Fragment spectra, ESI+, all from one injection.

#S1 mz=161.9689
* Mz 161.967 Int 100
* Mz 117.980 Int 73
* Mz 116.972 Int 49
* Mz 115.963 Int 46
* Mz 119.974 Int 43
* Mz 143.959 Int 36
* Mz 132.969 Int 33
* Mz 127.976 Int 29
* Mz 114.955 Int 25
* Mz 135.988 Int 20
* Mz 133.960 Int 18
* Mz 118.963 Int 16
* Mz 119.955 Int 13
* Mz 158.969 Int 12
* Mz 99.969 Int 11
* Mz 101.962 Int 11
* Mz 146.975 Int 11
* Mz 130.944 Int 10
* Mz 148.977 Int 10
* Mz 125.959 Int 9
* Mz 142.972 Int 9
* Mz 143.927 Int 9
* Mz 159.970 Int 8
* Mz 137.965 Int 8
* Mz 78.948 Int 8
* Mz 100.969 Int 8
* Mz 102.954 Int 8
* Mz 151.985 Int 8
Reads as inorganic or metal-containing ion. A better scan would help confirm this. (p = 0.78). It comes off at 14.7 min.

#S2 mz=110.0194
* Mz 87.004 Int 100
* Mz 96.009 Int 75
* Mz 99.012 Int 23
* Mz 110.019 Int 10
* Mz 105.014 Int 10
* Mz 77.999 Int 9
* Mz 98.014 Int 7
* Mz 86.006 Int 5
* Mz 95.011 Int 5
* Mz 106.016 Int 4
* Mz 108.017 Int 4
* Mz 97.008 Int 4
Reads as magnesium adduct ion (MgC2H7O2Na+). (p = 0.81). It comes off at 14.8 min.

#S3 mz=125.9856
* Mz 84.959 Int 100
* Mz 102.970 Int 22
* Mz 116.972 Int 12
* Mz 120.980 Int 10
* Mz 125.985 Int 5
Reads as calcium adduct ion (CaC3H4NO2+). (p = 0.89). It comes off at 14.7 min.

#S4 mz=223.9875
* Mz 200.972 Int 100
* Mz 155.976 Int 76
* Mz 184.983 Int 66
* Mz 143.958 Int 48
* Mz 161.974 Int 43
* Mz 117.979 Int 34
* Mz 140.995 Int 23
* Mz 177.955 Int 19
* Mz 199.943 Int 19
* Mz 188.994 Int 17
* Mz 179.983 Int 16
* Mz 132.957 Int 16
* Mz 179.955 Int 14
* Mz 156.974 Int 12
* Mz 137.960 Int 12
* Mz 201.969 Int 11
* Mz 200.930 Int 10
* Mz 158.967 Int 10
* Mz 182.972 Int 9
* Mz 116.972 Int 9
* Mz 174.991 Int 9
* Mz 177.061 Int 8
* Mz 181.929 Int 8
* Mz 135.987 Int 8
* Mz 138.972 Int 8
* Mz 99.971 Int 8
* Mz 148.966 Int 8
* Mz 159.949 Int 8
Reads as inorganic or metal-containing ion. A better scan would help confirm this. (p = 0.78). It comes off at 14.6 min.

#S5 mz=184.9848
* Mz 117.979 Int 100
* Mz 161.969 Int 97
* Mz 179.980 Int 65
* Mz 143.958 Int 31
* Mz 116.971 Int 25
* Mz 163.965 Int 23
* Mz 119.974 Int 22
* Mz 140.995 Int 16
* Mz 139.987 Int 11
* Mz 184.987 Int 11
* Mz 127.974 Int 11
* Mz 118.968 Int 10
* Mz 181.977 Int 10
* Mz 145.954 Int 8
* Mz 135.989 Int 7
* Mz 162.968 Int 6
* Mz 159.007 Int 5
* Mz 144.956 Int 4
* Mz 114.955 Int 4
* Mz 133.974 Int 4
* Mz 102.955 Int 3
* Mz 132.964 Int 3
Reads as inorganic or metal-containing ion. (p = 0.80). It comes off at 14.7 min.

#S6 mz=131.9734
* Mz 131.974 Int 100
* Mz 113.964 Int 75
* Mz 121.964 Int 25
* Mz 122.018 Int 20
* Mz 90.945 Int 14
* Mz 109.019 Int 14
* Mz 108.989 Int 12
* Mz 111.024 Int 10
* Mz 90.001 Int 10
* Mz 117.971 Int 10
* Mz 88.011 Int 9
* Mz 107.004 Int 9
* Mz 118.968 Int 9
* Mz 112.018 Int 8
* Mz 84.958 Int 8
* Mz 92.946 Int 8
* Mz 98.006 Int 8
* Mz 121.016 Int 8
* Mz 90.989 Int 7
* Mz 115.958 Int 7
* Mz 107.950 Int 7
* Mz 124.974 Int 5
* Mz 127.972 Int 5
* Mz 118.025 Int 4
Reads as iron adduct ion (FeC2H6NO2+). A better scan would help confirm this. (p = 0.95). It comes off at 14.8 min.

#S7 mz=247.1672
* Mz 124.087 Int 100 [C6H10N3+]
* Mz 247.167 Int 29 [C12H19N6+ precursor]
* Mz 148.085 Int 14 [C8H10N3+ (C4H9N3 lost)]
* Mz 125.087 Int 10
* Mz 206.139 Int 6 [C10H16N5+ (C2H3N lost)]
* Mz 189.115 Int 6 [C10H13N4+ (C2H6N2 lost)]
* Mz 165.123 Int 6
* Mz 136.076 Int 4
* Mz 163.095 Int 3
* Mz 107.061 Int 3
* Mz 125.067 Int 3
Best ion formula, uncertain: C12H19N6+. A better scan would help confirm this. (p = 0.82). It comes off at 14.6 min.

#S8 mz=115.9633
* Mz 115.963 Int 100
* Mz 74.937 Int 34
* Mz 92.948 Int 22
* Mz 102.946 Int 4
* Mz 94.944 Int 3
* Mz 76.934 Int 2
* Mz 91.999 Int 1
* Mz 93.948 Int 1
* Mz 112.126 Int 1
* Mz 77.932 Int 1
Reads as inorganic or metal-containing ion. (p = 0.80). It comes off at 14.7 min.

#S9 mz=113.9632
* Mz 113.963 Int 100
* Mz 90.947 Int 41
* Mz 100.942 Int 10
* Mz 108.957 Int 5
Reads as inorganic or metal-containing ion. (p = 0.80). It comes off at 14.8 min.

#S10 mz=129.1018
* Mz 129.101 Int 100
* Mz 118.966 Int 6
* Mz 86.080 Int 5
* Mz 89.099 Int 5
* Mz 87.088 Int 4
The ion is C6H13N2O+. A better scan would help confirm this. It comes off at 14.6 min.

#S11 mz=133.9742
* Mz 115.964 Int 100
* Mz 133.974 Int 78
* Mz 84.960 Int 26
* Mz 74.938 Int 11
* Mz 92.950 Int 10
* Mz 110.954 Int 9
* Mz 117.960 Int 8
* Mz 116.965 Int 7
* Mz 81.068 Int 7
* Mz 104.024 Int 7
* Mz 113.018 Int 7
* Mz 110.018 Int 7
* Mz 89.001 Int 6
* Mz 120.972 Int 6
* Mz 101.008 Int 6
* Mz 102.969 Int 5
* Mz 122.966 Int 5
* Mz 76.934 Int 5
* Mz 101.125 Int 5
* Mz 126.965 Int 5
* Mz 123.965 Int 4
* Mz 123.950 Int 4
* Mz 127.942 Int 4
Reads as inorganic or metal-containing ion. (p = 0.80). It comes off at 14.7 min.

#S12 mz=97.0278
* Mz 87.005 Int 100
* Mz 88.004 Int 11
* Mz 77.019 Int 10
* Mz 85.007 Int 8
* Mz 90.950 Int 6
Best ion formula, uncertain: C5H5O2+. A better scan would help confirm this. Some main peaks are unassigned, so the spectrum may be mixed. It comes off at 14.7 min.

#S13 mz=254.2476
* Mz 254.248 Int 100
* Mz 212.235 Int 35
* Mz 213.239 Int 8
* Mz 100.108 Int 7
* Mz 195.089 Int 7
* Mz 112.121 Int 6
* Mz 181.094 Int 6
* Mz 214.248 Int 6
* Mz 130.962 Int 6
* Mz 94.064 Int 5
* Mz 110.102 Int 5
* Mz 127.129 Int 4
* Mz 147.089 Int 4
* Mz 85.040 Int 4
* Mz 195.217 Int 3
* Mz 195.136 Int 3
The ion is C16H32NO+. A better scan would help confirm this. It comes off at 14.6 min.

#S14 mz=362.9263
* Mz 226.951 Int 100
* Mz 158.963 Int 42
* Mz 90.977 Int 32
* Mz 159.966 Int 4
Reads as inorganic or metal-containing ion. (p = 0.80). It comes off at 14.6 min.

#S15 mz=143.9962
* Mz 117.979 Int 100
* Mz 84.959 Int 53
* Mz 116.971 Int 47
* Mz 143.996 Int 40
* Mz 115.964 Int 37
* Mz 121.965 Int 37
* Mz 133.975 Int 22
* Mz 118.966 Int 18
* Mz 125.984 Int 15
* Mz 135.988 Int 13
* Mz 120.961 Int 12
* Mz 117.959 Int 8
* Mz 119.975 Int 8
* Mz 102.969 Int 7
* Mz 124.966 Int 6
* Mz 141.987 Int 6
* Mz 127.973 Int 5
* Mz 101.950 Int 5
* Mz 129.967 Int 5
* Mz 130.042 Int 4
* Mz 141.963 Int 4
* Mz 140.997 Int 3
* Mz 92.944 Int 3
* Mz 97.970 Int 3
Reads as inorganic or metal-containing ion. (p = 0.80). It comes off at 14.7 min.

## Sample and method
Organism or sample type: Citrus sinensis
MS platform: maXis 4G
Preparation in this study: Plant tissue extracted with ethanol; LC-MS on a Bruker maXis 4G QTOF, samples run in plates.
Strain: Hamlin
Material: Roots
Study: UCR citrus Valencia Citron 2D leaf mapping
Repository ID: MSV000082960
